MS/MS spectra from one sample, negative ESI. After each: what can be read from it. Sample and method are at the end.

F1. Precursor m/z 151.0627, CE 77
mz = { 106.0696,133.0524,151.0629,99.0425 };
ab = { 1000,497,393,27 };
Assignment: Likely formula C6H8N4O ([M-H]-, ion C6H7N4O-). Much of the strong signal is not assigned to this ion. Eluted at 11.6 min.

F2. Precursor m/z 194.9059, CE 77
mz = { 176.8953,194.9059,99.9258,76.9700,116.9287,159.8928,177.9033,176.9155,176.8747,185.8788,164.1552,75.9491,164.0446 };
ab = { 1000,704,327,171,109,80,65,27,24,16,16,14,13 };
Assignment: Reads as inorganic or metal-containing ion. Estimated probability 0.80. Eluted at 11.6 min.

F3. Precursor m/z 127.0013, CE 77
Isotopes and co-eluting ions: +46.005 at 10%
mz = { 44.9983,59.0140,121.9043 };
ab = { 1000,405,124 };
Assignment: Probably not a sample metabolite as such: salt cluster ion, C3H4O4Na-. A better scan would help confirm this. Estimated probability 0.95. Eluted at 11.6 min.

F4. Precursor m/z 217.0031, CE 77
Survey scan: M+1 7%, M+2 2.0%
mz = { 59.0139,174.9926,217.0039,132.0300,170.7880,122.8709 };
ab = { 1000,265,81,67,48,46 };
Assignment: Losses from the precursor: C2H2O to 174.9926. Ranked ion formulas (unconfirmed): C4H11O6P2- (69% of fragment height). Eluted at 11.6 min.

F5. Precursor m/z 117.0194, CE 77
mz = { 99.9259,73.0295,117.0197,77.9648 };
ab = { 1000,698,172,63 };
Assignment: The ion is C4H5O4-. The spectrum may be mixed. Eluted at 11.6 min.

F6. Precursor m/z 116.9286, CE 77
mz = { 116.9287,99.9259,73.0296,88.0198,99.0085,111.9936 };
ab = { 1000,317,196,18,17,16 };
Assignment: Unknown. Eluted at 11.6 min.

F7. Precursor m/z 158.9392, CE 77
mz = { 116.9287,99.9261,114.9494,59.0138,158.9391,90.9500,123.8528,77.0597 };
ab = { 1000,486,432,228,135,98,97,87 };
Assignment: Reads as inorganic or metal-containing ion. Estimated probability 0.80. Eluted at 11.6 min.

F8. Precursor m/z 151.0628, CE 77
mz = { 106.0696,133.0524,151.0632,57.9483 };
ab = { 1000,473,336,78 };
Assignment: Tentative composition C6H7N4O-. A better scan would help confirm this. Much of the strong signal is not assigned to this ion. Eluted at 11.7 min.

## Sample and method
Mass spectrometer: Thermo Orbitrap Exploris 240
Run type: pooled QC
Sample metadata: material: Bacterial cells
Study: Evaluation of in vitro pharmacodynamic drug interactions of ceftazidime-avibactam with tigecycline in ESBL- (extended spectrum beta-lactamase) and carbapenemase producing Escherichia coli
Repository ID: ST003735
